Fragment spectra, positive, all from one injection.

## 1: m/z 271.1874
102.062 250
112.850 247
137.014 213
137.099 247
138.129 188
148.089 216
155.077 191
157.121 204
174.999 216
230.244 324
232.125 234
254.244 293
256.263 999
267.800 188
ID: Low-mass fragments fit 138.129 C9H16N+. Observed at 2.0 min.

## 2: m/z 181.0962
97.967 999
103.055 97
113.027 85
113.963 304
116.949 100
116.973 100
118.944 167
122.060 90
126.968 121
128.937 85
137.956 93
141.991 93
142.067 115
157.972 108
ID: No confident match or formula. Observed at 4.8 min.

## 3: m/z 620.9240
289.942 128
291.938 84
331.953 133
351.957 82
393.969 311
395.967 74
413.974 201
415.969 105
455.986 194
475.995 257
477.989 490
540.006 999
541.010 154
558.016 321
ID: Likely inorganic or metal-containing ion. Confidence 0.80. Observed at 7.5 min.

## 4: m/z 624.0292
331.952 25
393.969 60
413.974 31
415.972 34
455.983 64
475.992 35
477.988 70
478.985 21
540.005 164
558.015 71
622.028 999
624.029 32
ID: Likely inorganic or metal-containing ion. Confidence 0.80. Observed at 19.7 min.

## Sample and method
MS platform: maXis
This injection: run type: blank
Data set: Cave Bacteria Metabolic Profiling
